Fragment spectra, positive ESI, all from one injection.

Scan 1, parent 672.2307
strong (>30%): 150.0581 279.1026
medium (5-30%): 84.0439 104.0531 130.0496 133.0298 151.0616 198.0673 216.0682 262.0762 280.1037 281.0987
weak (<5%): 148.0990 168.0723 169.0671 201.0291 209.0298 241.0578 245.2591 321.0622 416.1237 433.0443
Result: Low-mass fragments fit 130.0496 C5H8NO3+, 84.0439 C4H6NO+. No confident formula. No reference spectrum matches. tR 71 s.

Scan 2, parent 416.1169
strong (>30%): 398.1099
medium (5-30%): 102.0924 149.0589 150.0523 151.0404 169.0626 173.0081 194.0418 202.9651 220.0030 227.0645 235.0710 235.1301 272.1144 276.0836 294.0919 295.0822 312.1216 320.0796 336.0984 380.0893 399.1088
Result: Low-mass fragments fit 102.0924 C5H12NO+. No confident formula. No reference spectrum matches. tR 48 s.

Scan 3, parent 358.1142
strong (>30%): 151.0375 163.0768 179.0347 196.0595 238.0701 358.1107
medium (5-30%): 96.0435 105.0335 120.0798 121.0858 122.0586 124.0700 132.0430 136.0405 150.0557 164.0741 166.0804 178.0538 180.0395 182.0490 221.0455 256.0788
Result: Mass differences fit C6H10O5 to 196.0595. Tentative composition C15H20NO9+. tR 66 s.

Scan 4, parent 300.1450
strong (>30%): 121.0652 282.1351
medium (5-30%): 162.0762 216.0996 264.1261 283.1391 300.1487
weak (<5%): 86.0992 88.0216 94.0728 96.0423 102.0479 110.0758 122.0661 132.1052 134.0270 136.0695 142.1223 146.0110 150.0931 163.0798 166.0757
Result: Mass differences fit H2O to 282.1351. Likely formula C14H21NO6 ([M+H]+, ion C14H22NO6+). A better scan would help confirm this. tR 41 s.

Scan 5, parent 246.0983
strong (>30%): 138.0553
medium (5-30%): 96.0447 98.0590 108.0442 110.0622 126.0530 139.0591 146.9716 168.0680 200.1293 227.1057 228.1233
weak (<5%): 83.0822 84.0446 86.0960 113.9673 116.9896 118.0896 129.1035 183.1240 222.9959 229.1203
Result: The ion is C10H16NO6+. tR 37 s.
Structure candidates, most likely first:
CC(=O)NC1C(O)OC(COC(C)=O)C(O)C1O as [M+H-H2O]+ 0.22
CC(=O)NC1C(O)OC(CO)C(OC(C)=O)C1O as [M+H-H2O]+ 0.12
CC(=O)OC1C(O)C(CO)OC2OC(C)=NC21 as [M+H]+ 0.07
other 0.59

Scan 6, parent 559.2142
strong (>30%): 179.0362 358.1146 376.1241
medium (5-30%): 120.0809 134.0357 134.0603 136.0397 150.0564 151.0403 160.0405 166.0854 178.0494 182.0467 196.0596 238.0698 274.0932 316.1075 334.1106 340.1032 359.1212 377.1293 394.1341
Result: Low-mass fragments fit 120.0809 C8H10N+. Possible markers: 120.0809 (phenylalanine immonium). No confident formula. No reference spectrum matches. tR 57 s.

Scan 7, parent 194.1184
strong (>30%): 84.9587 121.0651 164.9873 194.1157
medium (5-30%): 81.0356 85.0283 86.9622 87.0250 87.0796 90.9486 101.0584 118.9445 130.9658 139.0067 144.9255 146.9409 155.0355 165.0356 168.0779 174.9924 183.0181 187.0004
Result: The ion is C11H16NO2+. Much of the strong signal is not assigned to this ion. tR 54 s.

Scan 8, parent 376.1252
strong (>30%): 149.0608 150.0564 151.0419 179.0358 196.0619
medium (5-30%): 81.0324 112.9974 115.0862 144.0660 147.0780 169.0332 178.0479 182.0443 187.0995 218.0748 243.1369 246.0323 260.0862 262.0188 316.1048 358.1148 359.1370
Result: Mass differences fit H2O to 358.1148, C2H4O2 to 316.1048, C6H12O6 to 196.0619. Tentative composition C15H22NO10+. Another ion of the same compound would help confirm this. tR 47 s.

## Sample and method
Species: Homo sapiens
MS platform: maXis
Study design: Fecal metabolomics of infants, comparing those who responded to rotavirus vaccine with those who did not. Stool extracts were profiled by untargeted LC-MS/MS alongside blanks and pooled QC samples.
Run details: cesarean delivery: No; clinical group: rotavirus vaccine non-responder; material: stool; treatment: antibiotic use: <1 month; extract: 90% ethanol
Study: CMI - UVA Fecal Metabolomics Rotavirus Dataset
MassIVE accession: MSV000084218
